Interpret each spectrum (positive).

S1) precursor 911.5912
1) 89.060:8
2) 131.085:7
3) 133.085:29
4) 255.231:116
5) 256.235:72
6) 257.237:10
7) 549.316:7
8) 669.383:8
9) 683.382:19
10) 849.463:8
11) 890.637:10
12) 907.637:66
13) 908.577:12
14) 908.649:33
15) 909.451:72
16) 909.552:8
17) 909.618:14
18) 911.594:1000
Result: Ion formula C44H88NaO17+; adduct and structure open. This ion alone may not settle the call. tR 6.8 min.

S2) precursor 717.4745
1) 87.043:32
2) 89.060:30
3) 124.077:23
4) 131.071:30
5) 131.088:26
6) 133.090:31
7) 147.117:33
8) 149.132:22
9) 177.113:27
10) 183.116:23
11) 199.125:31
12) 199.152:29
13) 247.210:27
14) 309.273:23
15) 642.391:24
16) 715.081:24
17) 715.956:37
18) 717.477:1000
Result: Best ion formula, uncertain: C36H70NaO12+. This spectrum alone may not be enough to confirm it. tR 6.8 min.

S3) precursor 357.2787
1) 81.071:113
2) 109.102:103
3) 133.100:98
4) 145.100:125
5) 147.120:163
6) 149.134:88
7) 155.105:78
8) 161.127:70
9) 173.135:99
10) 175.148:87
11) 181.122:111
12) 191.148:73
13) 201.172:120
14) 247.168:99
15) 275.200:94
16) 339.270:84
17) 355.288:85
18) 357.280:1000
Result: Ion formula C24H37O2+; adduct and structure open. tR 6.8 min.

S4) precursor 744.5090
1) 87.044:115 <C4H7O2+>
2) 89.060:208 <C4H9O2+>
3) 133.085:334 <C6H13O3+>
4) 133.110:125
5) 173.134:116
6) 175.149:234 <C13H19+>
7) 215.180:145 <C16H23+>
8) 227.200:1000 <C14H27O2+>
9) 228.206:125
10) 383.291:156
11) 443.317:151
12) 563.366:183
13) 624.377:118
14) 740.937:123
15) 741.449:309
16) 741.479:233
17) 742.446:156
18) 744.513:819 <precursor>
Result: Tentatively CCCCCCCCCCCC(=O)OCCOCCOCCOCCOCCOCCOCCOCCOCCOCCOCCOC(C)=O or a related isomer (C36H70O14, [M+NH4]+). Likely class: Fatty Acyls. This scan alone may not settle the call. tR 6.8 min.
Ranked candidates for C36H70O14 [M+NH4]+: CCCCCCCCCCCC(=O)OCCOCCOCCOCCOCCOCCOCCOCCOCCOCCOCCOC(C)=O, p=66% | none of these, p=34%

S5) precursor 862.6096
1) 89.060:49 <C4H9O2+>
2) 133.086:99 <C6H13O3+>
3) 177.111:35
4) 255.232:1000 <C16H31O2+>
5) 256.235:148
6) 845.586:33
7) 862.610:467 <precursor>
Result: Likely CCCCCCCCCCCCCC(=O)OCCOCCOCCOCCOCCOCCOCCOCCOCCOCCOCCOCCOCCOCCO or a close isomer (C42H84O16, [M+NH4]+). Likely class: Fatty Acyls. tR 6.8 min.
Ranked candidates for C42H84O16 [M+NH4]+: CCCCCCCCCCCCCC(=O)OCCOCCOCCOCCOCCOCCOCCOCCOCCOCCOCCOCCOCCOCCO, p=78% | none of these, p=22%

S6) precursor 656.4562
1) 87.045:161 <C4H7O2+>
2) 89.060:114 <C4H9O2+>
3) 133.087:77
4) 149.134:57 <C11H17+>
5) 177.110:89
6) 227.202:1000 <C14H27O2+>
7) 228.204:146
8) 343.302:56
9) 357.282:90
10) 417.299:52
11) 461.238:53
12) 477.327:60
13) 593.334:54
14) 597.364:62
15) 653.363:139
16) 653.419:167
17) 653.893:60
18) 656.458:471 <precursor>
Result: Likely CCCCCCCCCCCC(=O)OCCOCCOCCOCCOCCOCCOCCOCCOCCOC(C)=O or a close isomer (C32H62O12, [M+NH4]+). Likely class: Fatty Acyls. This scan alone may not settle the call. tR 6.8 min.
Ranked candidates for C32H62O12 [M+NH4]+: CCCCCCCCCCCC(=O)OCCOCCOCCOCCOCCOCCOCCOCCOCCOC(C)=O, p=74% | none of these, p=26%

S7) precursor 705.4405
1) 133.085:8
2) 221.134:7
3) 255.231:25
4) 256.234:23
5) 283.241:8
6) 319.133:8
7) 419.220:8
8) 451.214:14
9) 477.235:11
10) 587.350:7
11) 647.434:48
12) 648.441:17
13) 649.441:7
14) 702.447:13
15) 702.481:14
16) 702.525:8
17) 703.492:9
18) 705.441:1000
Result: Ion formula C34H66NaO13+; adduct and structure open. This scan alone may not settle the call. tR 6.9 min.

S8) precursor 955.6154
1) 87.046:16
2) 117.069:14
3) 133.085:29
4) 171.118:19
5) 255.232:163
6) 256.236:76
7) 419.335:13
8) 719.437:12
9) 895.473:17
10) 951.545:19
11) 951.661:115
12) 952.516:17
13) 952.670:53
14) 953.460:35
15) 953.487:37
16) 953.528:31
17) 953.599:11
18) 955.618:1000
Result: Best ion formula, uncertain: C46H92NaO18+. This ion alone may not settle the call. tR 6.8 min.

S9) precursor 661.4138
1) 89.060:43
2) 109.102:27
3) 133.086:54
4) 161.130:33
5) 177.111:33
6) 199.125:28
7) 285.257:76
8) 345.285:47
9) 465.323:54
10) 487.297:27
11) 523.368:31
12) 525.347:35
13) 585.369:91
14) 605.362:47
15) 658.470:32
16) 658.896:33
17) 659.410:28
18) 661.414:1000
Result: Ion formula C32H62NaO12+; adduct and structure open. This scan alone may not settle the call. tR 6.8 min.

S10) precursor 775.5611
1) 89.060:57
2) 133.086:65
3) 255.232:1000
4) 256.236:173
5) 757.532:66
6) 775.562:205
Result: Best ion formula, uncertain: C39H81O14+. What was isolated is the M+2 isotope of that ion. tR 6.9 min.

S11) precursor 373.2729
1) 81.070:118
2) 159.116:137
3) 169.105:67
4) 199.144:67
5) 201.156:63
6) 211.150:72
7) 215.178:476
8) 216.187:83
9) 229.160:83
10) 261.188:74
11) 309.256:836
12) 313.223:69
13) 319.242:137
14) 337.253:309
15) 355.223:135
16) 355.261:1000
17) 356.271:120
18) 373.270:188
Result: Ion formula C24H37O3+; adduct and structure open. This scan alone may not settle the call. tR 6.7 min.

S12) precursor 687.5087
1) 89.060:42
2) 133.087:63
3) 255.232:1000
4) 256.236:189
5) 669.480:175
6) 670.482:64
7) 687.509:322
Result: Best ion formula, uncertain: C35H73O12+. What was isolated is the M+2 isotope of that ion. tR 6.9 min.

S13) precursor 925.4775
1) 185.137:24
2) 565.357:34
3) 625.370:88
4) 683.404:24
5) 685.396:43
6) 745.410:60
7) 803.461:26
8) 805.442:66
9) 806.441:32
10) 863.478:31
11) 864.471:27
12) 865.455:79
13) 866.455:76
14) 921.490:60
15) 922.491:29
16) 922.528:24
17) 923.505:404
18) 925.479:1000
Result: Best ion formula, uncertain: C45H74NaO18+. This scan alone may not settle the call. tR 6.8 min.

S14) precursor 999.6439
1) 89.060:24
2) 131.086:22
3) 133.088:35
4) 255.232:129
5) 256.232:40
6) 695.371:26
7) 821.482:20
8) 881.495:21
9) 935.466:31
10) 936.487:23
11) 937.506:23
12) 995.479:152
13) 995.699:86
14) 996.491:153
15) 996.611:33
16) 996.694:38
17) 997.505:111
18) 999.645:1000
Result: Best ion formula, uncertain: C48H96NaO19+. This ion alone may not settle the call. tR 6.8 min.

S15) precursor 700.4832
1) 87.044:358 <C4H7O2+>
2) 89.062:93
3) 135.116:91
4) 155.085:68 <C12H11+>
5) 165.093:64
6) 177.109:99
7) 227.201:1000 <C14H27O2+>
8) 228.203:110
9) 341.287:73
10) 521.339:61
11) 577.331:79
12) 637.359:76
13) 638.359:74
14) 697.376:736
15) 697.454:121
16) 697.926:65
17) 698.388:184
18) 700.482:643 <precursor>
Result: Tentatively CCCCCCCCCCCC(=O)OCCOCCOCCOCCOCCOCCOCCOCCOCCOCCOC(C)=O or a related isomer (C34H66O13, [M+NH4]+). This scan alone may not settle the call. tR 6.8 min.
Ranked candidates for C34H66O13 [M+NH4]+: CCCCCCCCCCCC(=O)OCCOCCOCCOCCOCCOCCOCCOCCOCCOCCOC(C)=O, p=68% | CCCCCCCCCCCC(=O)OCCOCCOCCOCCOCCOCCOCCOCCOCCOCCC(=O)OC, p=3% | none of these, p=29%

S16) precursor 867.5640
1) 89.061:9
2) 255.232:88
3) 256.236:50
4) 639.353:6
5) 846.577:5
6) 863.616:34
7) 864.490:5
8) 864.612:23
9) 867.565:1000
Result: Best ion formula, uncertain: C42H84NaO16+. This ion alone may not settle the call. tR 6.8 min.

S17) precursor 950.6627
1) 89.062:88
2) 133.087:75
3) 177.113:37
4) 255.232:1000 <C16H31O2+>
5) 256.236:182
6) 950.662:520 <precursor>
Result: Likely CCCCCCCCCCCCCC(=O)OCCOCCOCCOCCOCCOCCOCCOCCOCCOCCOCCOCCOCCOCCOCCOCCO or a close isomer (C46H92O18, [M+NH4]+). Likely class: Fatty Acyls. tR 6.8 min.
Ranked candidates for C46H92O18 [M+NH4]+: CCCCCCCCCCCCCC(=O)OCCOCCOCCOCCOCCOCCOCCOCCOCCOCCOCCOCCOCCOCCOCCOCCO, p=72% | none of these, p=28%

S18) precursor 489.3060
1) 81.070:28
2) 89.062:62
3) 95.085:64
4) 133.084:78
5) 166.094:31
6) 210.120:34
7) 211.201:31
8) 233.227:57 <C17H29+>
9) 255.232:862 <C16H31O2+>
10) 256.236:147
11) 257.235:40
12) 353.261:39
13) 413.285:112
14) 414.294:29
15) 428.270:28
16) 486.837:35
17) 487.359:187
18) 489.304:1000 <precursor>
Result: Best ion formula, uncertain: C25H45O9+. This spectrum alone may not be enough to confirm it. tR 6.8 min.

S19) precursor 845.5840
1) 89.060:65 <C4H9O2+>
2) 133.086:70 <C6H13O3+>
3) 177.112:52 <C8H17O4+>
4) 255.233:1000 <C16H31O2+>
5) 256.235:137
6) 257.237:31
7) 265.165:38
8) 841.516:54
9) 842.528:38
10) 843.534:32
11) 845.587:158 <precursor>
Result: Tentatively CCCCCCCCCCCCCC(=O)OCCOCCOCCOCCOCCOCCOCCOCCOCCOCCOCCOCCOCCOCCO or a related isomer (C42H84O16, [M+H]+). tR 6.9 min.
Ranked candidates for C42H84O16 [M+H]+: CCCCCCCCCCCCCC(=O)OCCOCCOCCOCCOCCOCCOCCOCCOCCOCCOCCOCCOCCOCCO, p=61% | none of these, p=39%

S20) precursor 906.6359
1) 89.060:77 <C4H9O2+>
2) 133.087:100 <C6H13O3+>
3) 177.112:71 <C8H17O4+>
4) 255.232:1000 <C16H31O2+>
5) 256.235:169
6) 906.636:494 <precursor>
Result: Likely CCCCCCCCCCCCCC(=O)OCCOCCOCCOCCOCCOCCOCCOCCOCCOCCOCCOCCOCCOCCOCCO or a close isomer (C44H88O17, [M+NH4]+). Likely class: Fatty Acyls. tR 6.8 min.
Ranked candidates for C44H88O17 [M+NH4]+: CCCCCCCCCCCCCC(=O)OCCOCCOCCOCCOCCOCCOCCOCCOCCOCCOCCOCCOCCOCCOCCO, p=78% | none of these, p=22%

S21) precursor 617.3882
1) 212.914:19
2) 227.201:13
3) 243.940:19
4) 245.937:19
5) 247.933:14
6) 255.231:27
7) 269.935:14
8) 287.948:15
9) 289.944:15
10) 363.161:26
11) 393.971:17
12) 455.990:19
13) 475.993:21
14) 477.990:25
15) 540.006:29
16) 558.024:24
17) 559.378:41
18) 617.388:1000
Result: Best ion formula, uncertain: C30H58NaO11+. This scan alone may not settle the call. tR 6.9 min.

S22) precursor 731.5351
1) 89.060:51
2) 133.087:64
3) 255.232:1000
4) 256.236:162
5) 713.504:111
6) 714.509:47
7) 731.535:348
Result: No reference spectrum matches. Candidate ion formulas, none certain: C38H75N4O7S+ 0.14. Low-mass fragments fit 133.087 C6H13O3+, 89.060 C4H9O2+. tR 6.9 min.

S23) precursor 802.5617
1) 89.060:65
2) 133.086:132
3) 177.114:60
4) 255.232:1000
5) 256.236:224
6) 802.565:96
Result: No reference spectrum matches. No confident formula. Low-mass fragments fit 133.086 C6H13O3+, 89.060 C4H9O2+. tR 6.9 min.

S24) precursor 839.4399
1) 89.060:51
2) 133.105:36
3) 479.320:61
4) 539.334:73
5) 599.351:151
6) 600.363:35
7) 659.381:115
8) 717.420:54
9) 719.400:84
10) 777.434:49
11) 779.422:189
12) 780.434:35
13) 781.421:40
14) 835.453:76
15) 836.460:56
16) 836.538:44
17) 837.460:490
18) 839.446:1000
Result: Best ion formula, uncertain: C41H68NaO16+. This scan alone may not settle the call. tR 6.8 min.

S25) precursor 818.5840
1) 89.060:60 <C4H9O2+>
2) 133.086:82 <C6H13O3+>
3) 177.111:34
4) 255.232:1000 <C16H31O2+>
5) 256.236:147
6) 801.561:66 <C40H81O15+ (loss of NH3)>
7) 802.559:31
8) 818.584:833 <precursor>
Result: Likely CCCCCCCCCCCCCC(=O)OCCOCCOCCOCCOCCOCCOCCOCCOCCOCCOCCOCCOCCO or a close isomer (C40H80O15, [M+NH4]+). Likely class: Fatty Acyls. tR 6.9 min.
Ranked candidates for C40H80O15 [M+NH4]+: CCCCCCCCCCCCCC(=O)OCCOCCOCCOCCOCCOCCOCCOCCOCCOCCOCCOCCOCCO, p=78% | none of these, p=22%

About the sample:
Organism or sample type: Homo sapiens
Acquired on: maXis
Study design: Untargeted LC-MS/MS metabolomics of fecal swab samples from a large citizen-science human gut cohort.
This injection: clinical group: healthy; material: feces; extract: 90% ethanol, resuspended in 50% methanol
Study: AmericanGut3K dataset
MassIVE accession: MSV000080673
